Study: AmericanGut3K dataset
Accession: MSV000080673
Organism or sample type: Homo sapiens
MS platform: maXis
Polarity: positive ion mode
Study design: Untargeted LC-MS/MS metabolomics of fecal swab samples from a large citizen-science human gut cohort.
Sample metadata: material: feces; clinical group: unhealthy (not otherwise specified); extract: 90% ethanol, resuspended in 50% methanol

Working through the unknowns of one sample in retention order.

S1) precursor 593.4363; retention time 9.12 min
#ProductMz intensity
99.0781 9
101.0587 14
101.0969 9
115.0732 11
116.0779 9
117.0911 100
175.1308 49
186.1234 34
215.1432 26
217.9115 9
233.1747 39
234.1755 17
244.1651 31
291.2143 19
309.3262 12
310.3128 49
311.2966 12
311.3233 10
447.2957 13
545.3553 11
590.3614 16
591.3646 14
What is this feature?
Small ions: 117.0911 C6H13O2+, 101.0969 C6H13O+. No formula scored well. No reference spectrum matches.

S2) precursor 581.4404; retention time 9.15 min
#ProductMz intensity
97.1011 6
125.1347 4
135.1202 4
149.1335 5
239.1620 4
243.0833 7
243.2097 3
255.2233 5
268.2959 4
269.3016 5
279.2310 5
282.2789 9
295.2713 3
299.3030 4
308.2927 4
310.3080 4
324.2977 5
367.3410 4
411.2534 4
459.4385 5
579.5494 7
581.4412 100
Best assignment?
Best ion formula, uncertain: C32H62NaO7+. This scan alone may not settle the call.

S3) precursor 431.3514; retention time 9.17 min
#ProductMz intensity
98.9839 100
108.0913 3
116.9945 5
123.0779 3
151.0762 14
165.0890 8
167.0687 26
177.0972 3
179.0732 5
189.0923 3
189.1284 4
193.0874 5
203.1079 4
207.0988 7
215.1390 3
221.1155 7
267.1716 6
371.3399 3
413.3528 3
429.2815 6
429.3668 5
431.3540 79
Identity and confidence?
Best ion formula, uncertain: C28H47O3+. This scan alone may not settle the call.

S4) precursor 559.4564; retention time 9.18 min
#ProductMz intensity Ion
199.1683 3
227.1998 100 C14H27O2+
228.2027 14
229.2081 5
255.2311 5 C16H31O2+
What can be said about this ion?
Tentatively CCCCCCCCCCCC(=O)OCCOCCOCCOCCOC(=O)CCCCCCCCCCC or a related isomer (C32H62O7, [M+H]+).
Ranked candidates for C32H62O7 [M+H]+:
- CCCCCCCCCCCC(=O)OCCOCCOCCOCCOC(=O)CCCCCCCCCCC (0.67)
- something else (0.33)

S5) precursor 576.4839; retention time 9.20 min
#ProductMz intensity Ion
137.1290 3
149.1306 3
151.0735 3
179.0493 3
199.1290 3
224.1680 3
227.2003 100 C14H27O2+
227.9411 3
228.2030 11
251.0436 4
255.2285 10
268.2961 3
274.1586 4
282.2825 9
283.2636 3
296.2559 3
324.2802 6
357.0219 3
443.3605 5
559.4469 4
573.3920 3
576.4808 12 C32H66NO7+ precursor
Best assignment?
Best ion formula, uncertain: C32H66NO7+.

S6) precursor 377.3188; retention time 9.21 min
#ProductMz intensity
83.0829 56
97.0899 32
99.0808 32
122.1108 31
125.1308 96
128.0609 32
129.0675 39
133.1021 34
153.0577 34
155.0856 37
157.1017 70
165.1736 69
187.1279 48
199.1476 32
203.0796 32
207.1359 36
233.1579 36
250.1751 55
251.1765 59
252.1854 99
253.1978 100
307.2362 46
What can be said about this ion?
Small ions: 157.1017 C12H13+, 155.0856 C12H11+, 99.0808 C6H11O+. No formula scored well. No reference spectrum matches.

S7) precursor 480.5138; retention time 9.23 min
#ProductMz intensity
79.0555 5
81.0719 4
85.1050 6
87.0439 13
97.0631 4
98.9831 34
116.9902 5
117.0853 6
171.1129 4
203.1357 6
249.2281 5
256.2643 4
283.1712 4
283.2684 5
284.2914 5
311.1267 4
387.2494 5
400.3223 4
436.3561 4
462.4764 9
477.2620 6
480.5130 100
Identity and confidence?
Best ion formula, uncertain: C32H66NO+. This scan alone may not settle the call.

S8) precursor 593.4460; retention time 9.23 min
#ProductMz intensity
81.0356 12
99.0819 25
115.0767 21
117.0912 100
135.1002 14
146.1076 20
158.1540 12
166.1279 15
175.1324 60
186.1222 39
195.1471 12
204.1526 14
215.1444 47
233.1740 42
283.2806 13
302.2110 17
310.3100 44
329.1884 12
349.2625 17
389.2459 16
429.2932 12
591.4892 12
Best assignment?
Small ions: 158.1540 C9H20NO+, 117.0912 C6H13O2+. No formula scored well. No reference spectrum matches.

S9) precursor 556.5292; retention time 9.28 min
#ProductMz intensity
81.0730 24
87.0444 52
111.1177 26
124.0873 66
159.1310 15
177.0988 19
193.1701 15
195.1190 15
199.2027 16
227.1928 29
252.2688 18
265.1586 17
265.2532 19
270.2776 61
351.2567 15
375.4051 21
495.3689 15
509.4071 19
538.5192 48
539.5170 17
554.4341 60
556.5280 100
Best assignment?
Best ion formula, uncertain: C34H70NO4+.

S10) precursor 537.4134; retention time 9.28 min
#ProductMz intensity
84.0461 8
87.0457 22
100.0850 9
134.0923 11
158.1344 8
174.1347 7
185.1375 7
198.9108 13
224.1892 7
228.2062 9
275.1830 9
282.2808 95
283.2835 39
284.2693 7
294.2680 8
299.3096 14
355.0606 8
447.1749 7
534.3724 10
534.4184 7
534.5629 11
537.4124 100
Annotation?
Best ion formula, uncertain: C30H58NaO6+. Another ion of the same compound would help confirm this. Much of the strong signal is not assigned to this ion.

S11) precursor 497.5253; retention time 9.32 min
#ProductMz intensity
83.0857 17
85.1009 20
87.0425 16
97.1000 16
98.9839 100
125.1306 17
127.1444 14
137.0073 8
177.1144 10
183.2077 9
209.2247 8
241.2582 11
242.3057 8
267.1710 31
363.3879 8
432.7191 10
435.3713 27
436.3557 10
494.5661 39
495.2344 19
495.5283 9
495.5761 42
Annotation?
Small ions: 97.1000 C7H13+, 85.1009 C6H13+, 83.0857 C6H11+. No formula scored well. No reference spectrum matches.

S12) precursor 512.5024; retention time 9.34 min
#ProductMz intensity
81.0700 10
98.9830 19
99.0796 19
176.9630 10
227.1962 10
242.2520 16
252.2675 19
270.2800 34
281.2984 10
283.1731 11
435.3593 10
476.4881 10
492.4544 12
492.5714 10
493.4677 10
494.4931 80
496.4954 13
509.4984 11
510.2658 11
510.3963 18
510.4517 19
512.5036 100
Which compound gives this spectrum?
Ion C32H66NO3+, likely [M+H]+ of C32H65NO3; structure open.

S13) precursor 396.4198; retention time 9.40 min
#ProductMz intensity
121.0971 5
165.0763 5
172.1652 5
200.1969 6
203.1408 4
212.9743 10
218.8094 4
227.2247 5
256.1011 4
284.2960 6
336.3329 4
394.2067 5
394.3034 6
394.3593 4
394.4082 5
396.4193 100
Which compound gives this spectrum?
Best ion formula, uncertain: C26H54NO+.

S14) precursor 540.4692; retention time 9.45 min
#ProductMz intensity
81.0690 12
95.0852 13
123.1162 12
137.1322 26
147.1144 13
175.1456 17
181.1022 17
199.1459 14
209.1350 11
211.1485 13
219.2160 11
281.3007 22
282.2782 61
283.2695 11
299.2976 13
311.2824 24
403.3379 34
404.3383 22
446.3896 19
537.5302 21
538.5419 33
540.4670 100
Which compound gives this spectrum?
Small ions: 137.1322 C10H17+, 123.1162 C9H15+, 95.0852 C7H11+, 81.0690 C6H9+. No formula scored well. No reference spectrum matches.

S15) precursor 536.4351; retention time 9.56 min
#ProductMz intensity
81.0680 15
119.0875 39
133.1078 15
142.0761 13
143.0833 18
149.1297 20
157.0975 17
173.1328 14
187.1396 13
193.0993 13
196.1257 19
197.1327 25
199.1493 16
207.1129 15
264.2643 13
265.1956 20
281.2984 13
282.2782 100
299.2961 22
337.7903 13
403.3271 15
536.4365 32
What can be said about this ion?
Small ions: 173.1328 C13H17+. No formula scored well. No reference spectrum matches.
